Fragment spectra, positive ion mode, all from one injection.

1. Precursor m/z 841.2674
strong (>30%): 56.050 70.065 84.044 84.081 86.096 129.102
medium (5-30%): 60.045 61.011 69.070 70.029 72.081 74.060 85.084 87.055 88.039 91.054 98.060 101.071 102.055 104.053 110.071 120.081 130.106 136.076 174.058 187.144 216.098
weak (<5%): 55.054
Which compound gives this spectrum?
Fragments with one fitting formula: 102.055 C4H8NO2+, 101.071 C4H9N2O+, 98.060 C5H8NO+, 91.054 C7H7+, 88.039 C3H6NO2+, 87.055 C3H7N2O+, 86.096 C5H12N+, 84.081 C5H10N+, 84.044 C4H6NO+, 74.060 C3H8NO+, 72.081 C4H10N+, 70.065 C4H8N+, 70.029 C3H4NO+, 69.070 C5H9+, 60.045 C2H6NO+, 56.050 C3H6N+. Elutes at 4.8 min.

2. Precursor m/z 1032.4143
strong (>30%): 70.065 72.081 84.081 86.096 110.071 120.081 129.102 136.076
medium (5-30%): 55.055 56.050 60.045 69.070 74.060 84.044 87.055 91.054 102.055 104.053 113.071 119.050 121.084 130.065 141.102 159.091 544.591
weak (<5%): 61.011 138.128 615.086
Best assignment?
Fragments with one fitting formula: 159.091 C10H11N2+, 130.065 C9H8N+, 113.071 C5H9N2O+, 102.055 C4H8NO2+, 91.054 C7H7+, 87.055 C3H7N2O+, 86.096 C5H12N+, 84.081 C5H10N+, 84.044 C4H6NO+, 74.060 C3H8NO+, 72.081 C4H10N+, 70.065 C4H8N+, 69.070 C5H9+, 60.045 C2H6NO+, 56.050 C3H6N+, 55.055 C4H7+. Elutes at 4.8 min.

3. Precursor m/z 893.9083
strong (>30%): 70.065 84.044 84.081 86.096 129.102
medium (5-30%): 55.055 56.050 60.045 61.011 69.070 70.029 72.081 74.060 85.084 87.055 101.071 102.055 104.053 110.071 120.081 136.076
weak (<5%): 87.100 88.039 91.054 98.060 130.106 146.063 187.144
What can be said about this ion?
Fragments with one fitting formula: 110.071 C5H8N3+, 102.055 C4H8NO2+, 101.071 C4H9N2O+, 87.055 C3H7N2O+, 86.096 C5H12N+, 84.081 C5H10N+, 84.044 C4H6NO+, 74.060 C3H8NO+, 72.081 C4H10N+, 70.065 C4H8N+, 70.029 C3H4NO+, 69.070 C5H9+, 60.045 C2H6NO+, 56.050 C3H6N+, 55.055 C4H7+. Elutes at 4.8 min.

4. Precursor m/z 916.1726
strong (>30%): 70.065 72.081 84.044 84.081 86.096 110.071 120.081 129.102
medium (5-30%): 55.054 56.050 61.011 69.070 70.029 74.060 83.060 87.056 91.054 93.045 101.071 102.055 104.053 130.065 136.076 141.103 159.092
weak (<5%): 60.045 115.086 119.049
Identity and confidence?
Fragments with one fitting formula: 159.092 C10H11N2+, 141.103 C7H13N2O+, 130.065 C9H8N+, 110.071 C5H8N3+, 102.055 C4H8NO2+, 101.071 C4H9N2O+, 93.045 C5H5N2+, 91.054 C7H7+, 87.056 C3H7N2O+, 86.096 C5H12N+, 84.081 C5H10N+, 84.044 C4H6NO+, 83.060 C4H7N2+, 74.060 C3H8NO+, 72.081 C4H10N+, 70.065 C4H8N+, 70.029 C3H4NO+, 69.070 C5H9+, 56.050 C3H6N+, 55.054 C4H7+. Elutes at 4.8 min.

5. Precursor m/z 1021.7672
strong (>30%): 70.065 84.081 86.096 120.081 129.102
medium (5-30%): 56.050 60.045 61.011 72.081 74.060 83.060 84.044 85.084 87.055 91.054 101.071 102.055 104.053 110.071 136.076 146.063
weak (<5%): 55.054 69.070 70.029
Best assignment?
Fragments with one fitting formula: 110.071 C5H8N3+, 102.055 C4H8NO2+, 101.071 C4H9N2O+, 91.054 C7H7+, 87.055 C3H7N2O+, 86.096 C5H12N+, 84.081 C5H10N+, 84.044 C4H6NO+, 83.060 C4H7N2+, 74.060 C3H8NO+, 72.081 C4H10N+, 70.065 C4H8N+, 60.045 C2H6NO+, 56.050 C3H6N+. Elutes at 4.8 min.

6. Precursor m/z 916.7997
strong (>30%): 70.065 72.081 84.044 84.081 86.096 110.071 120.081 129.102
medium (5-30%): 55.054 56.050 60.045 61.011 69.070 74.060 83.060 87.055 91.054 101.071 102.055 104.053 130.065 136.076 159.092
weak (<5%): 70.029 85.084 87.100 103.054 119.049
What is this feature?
Fragments with one fitting formula: 159.092 C10H11N2+, 130.065 C9H8N+, 110.071 C5H8N3+, 102.055 C4H8NO2+, 101.071 C4H9N2O+, 91.054 C7H7+, 87.055 C3H7N2O+, 86.096 C5H12N+, 84.081 C5H10N+, 84.044 C4H6NO+, 83.060 C4H7N2+, 74.060 C3H8NO+, 72.081 C4H10N+, 70.065 C4H8N+, 69.070 C5H9+, 60.045 C2H6NO+, 56.050 C3H6N+, 55.054 C4H7+. Elutes at 4.8 min.

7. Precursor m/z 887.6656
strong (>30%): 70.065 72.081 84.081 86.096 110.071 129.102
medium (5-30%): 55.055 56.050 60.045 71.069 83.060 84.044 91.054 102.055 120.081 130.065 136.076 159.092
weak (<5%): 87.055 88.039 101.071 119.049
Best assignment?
Fragments with one fitting formula: 159.092 C10H11N2+, 130.065 C9H8N+, 102.055 C4H8NO2+, 91.054 C7H7+, 86.096 C5H12N+, 84.081 C5H10N+, 84.044 C4H6NO+, 83.060 C4H7N2+, 72.081 C4H10N+, 70.065 C4H8N+, 60.045 C2H6NO+, 56.050 C3H6N+, 55.055 C4H7+. Elutes at 4.8 min.

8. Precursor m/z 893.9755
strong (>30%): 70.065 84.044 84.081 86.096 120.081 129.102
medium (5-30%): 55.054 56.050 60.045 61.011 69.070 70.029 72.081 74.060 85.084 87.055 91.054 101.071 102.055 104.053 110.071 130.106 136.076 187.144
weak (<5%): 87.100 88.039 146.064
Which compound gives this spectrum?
Fragments with one fitting formula: 102.055 C4H8NO2+, 101.071 C4H9N2O+, 91.054 C7H7+, 87.055 C3H7N2O+, 86.096 C5H12N+, 84.081 C5H10N+, 84.044 C4H6NO+, 74.060 C3H8NO+, 72.081 C4H10N+, 70.065 C4H8N+, 70.029 C3H4NO+, 69.070 C5H9+, 60.045 C2H6NO+, 56.050 C3H6N+, 55.054 C4H7+. Elutes at 4.9 min.

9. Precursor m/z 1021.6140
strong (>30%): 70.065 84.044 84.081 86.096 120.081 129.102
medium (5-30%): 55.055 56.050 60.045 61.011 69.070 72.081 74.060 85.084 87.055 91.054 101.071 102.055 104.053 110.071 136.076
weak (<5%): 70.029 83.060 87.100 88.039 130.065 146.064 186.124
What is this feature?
Fragments with one fitting formula: 110.071 C5H8N3+, 102.055 C4H8NO2+, 101.071 C4H9N2O+, 91.054 C7H7+, 87.055 C3H7N2O+, 86.096 C5H12N+, 84.081 C5H10N+, 84.044 C4H6NO+, 74.060 C3H8NO+, 72.081 C4H10N+, 70.065 C4H8N+, 69.070 C5H9+, 60.045 C2H6NO+, 56.050 C3H6N+, 55.055 C4H7+. Elutes at 4.9 min.

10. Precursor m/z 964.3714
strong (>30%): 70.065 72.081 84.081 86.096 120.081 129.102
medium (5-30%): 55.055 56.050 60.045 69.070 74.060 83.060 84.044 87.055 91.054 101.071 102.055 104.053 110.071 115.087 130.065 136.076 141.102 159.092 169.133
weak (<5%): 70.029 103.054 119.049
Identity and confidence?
Fragments with one fitting formula: 159.092 C10H11N2+, 130.065 C9H8N+, 115.087 C5H11N2O+, 102.055 C4H8NO2+, 101.071 C4H9N2O+, 91.054 C7H7+, 87.055 C3H7N2O+, 86.096 C5H12N+, 84.081 C5H10N+, 84.044 C4H6NO+, 83.060 C4H7N2+, 74.060 C3H8NO+, 72.081 C4H10N+, 70.065 C4H8N+, 69.070 C5H9+, 60.045 C2H6NO+, 56.050 C3H6N+, 55.055 C4H7+. Elutes at 4.9 min.

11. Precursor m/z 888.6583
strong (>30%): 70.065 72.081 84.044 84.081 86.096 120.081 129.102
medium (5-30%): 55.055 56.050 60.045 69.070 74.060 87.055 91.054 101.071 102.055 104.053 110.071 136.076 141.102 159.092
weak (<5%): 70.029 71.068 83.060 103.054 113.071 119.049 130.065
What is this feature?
Fragments with one fitting formula: 159.092 C10H11N2+, 141.102 C7H13N2O+, 110.071 C5H8N3+, 102.055 C4H8NO2+, 101.071 C4H9N2O+, 91.054 C7H7+, 87.055 C3H7N2O+, 86.096 C5H12N+, 84.081 C5H10N+, 84.044 C4H6NO+, 74.060 C3H8NO+, 72.081 C4H10N+, 70.065 C4H8N+, 69.070 C5H9+, 60.045 C2H6NO+, 56.050 C3H6N+, 55.055 C4H7+. Elutes at 4.9 min.

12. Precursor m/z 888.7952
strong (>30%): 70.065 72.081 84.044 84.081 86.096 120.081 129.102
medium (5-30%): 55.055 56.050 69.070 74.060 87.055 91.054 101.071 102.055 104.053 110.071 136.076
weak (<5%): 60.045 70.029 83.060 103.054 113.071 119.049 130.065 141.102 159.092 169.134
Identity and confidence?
Fragments with one fitting formula: 110.071 C5H8N3+, 102.055 C4H8NO2+, 101.071 C4H9N2O+, 91.054 C7H7+, 87.055 C3H7N2O+, 86.096 C5H12N+, 84.081 C5H10N+, 84.044 C4H6NO+, 74.060 C3H8NO+, 72.081 C4H10N+, 70.065 C4H8N+, 69.070 C5H9+, 56.050 C3H6N+, 55.055 C4H7+. Elutes at 4.9 min.

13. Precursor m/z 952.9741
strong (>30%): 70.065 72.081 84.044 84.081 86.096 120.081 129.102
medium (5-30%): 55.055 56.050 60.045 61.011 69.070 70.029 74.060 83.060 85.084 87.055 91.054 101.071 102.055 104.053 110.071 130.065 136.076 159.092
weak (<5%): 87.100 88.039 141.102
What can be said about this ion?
Fragments with one fitting formula: 159.092 C10H11N2+, 130.065 C9H8N+, 110.071 C5H8N3+, 102.055 C4H8NO2+, 101.071 C4H9N2O+, 91.054 C7H7+, 87.055 C3H7N2O+, 86.096 C5H12N+, 84.081 C5H10N+, 84.044 C4H6NO+, 83.060 C4H7N2+, 74.060 C3H8NO+, 72.081 C4H10N+, 70.065 C4H8N+, 70.029 C3H4NO+, 69.070 C5H9+, 60.045 C2H6NO+, 56.050 C3H6N+, 55.055 C4H7+. Elutes at 4.9 min.

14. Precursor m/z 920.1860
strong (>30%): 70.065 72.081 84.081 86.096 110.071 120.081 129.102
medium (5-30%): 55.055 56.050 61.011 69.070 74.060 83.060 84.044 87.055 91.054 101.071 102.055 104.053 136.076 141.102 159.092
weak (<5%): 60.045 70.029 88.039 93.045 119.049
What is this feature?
Fragments with one fitting formula: 159.092 C10H11N2+, 141.102 C7H13N2O+, 110.071 C5H8N3+, 102.055 C4H8NO2+, 101.071 C4H9N2O+, 91.054 C7H7+, 87.055 C3H7N2O+, 86.096 C5H12N+, 84.081 C5H10N+, 84.044 C4H6NO+, 83.060 C4H7N2+, 74.060 C3H8NO+, 72.081 C4H10N+, 70.065 C4H8N+, 69.070 C5H9+, 56.050 C3H6N+, 55.055 C4H7+. Elutes at 4.9 min.

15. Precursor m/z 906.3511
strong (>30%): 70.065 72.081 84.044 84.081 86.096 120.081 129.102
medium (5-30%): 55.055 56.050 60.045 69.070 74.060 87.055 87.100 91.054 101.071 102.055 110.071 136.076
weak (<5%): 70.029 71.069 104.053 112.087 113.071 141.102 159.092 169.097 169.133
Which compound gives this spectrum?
Fragments with one fitting formula: 110.071 C5H8N3+, 102.055 C4H8NO2+, 101.071 C4H9N2O+, 91.054 C7H7+, 87.055 C3H7N2O+, 86.096 C5H12N+, 84.081 C5H10N+, 84.044 C4H6NO+, 74.060 C3H8NO+, 72.081 C4H10N+, 70.065 C4H8N+, 69.070 C5H9+, 60.045 C2H6NO+, 56.050 C3H6N+, 55.055 C4H7+. Elutes at 4.9 min.

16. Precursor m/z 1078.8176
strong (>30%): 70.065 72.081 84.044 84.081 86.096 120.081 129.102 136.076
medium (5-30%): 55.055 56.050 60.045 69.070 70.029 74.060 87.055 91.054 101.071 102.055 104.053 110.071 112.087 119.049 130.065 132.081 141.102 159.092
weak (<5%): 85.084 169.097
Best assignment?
Fragments with one fitting formula: 159.092 C10H11N2+, 141.102 C7H13N2O+, 132.081 C9H10N+, 130.065 C9H8N+, 112.087 C5H10N3+, 110.071 C5H8N3+, 102.055 C4H8NO2+, 101.071 C4H9N2O+, 91.054 C7H7+, 87.055 C3H7N2O+, 86.096 C5H12N+, 84.081 C5H10N+, 84.044 C4H6NO+, 74.060 C3H8NO+, 72.081 C4H10N+, 70.065 C4H8N+, 70.029 C3H4NO+, 69.070 C5H9+, 60.045 C2H6NO+, 56.050 C3H6N+, 55.055 C4H7+. Elutes at 4.9 min.

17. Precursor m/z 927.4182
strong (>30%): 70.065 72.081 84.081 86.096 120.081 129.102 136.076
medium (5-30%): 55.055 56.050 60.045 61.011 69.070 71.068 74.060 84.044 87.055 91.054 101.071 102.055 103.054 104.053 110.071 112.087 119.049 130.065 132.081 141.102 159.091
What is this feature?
Fragments with one fitting formula: 159.091 C10H11N2+, 132.081 C9H10N+, 130.065 C9H8N+, 112.087 C5H10N3+, 110.071 C5H8N3+, 103.054 C8H7+, 102.055 C4H8NO2+, 101.071 C4H9N2O+, 91.054 C7H7+, 87.055 C3H7N2O+, 86.096 C5H12N+, 84.081 C5H10N+, 84.044 C4H6NO+, 74.060 C3H8NO+, 72.081 C4H10N+, 70.065 C4H8N+, 69.070 C5H9+, 60.045 C2H6NO+, 56.050 C3H6N+, 55.055 C4H7+. Elutes at 4.9 min.

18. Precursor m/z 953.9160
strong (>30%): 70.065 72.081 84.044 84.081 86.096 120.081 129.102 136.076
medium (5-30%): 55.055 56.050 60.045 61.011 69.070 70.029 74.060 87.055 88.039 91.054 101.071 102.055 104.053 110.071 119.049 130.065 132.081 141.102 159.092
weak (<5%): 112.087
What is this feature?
Fragments with one fitting formula: 159.092 C10H11N2+, 141.102 C7H13N2O+, 132.081 C9H10N+, 130.065 C9H8N+, 110.071 C5H8N3+, 102.055 C4H8NO2+, 101.071 C4H9N2O+, 91.054 C7H7+, 88.039 C3H6NO2+, 87.055 C3H7N2O+, 86.096 C5H12N+, 84.081 C5H10N+, 84.044 C4H6NO+, 74.060 C3H8NO+, 72.081 C4H10N+, 70.065 C4H8N+, 70.029 C3H4NO+, 69.070 C5H9+, 60.045 C2H6NO+, 56.050 C3H6N+, 55.055 C4H7+. Elutes at 4.9 min.

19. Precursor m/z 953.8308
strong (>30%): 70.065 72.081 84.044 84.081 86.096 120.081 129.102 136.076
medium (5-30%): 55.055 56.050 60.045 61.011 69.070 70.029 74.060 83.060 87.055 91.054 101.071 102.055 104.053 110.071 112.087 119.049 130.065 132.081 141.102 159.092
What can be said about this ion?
Fragments with one fitting formula: 159.092 C10H11N2+, 132.081 C9H10N+, 130.065 C9H8N+, 112.087 C5H10N3+, 110.071 C5H8N3+, 102.055 C4H8NO2+, 101.071 C4H9N2O+, 91.054 C7H7+, 87.055 C3H7N2O+, 86.096 C5H12N+, 84.081 C5H10N+, 84.044 C4H6NO+, 83.060 C4H7N2+, 74.060 C3H8NO+, 72.081 C4H10N+, 70.065 C4H8N+, 70.029 C3H4NO+, 69.070 C5H9+, 60.045 C2H6NO+, 56.050 C3H6N+, 55.055 C4H7+. Elutes at 4.9 min.

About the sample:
Sample origin: Mus musculus
Instrument: Q Exactive
Study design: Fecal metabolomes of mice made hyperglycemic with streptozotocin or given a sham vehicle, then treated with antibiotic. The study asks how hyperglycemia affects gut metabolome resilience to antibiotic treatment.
This injection: method: Q Exactive; strain: C57BL/6J; material: feces
Dataset: Hyperglycemic Gut Antibiotic Resilience
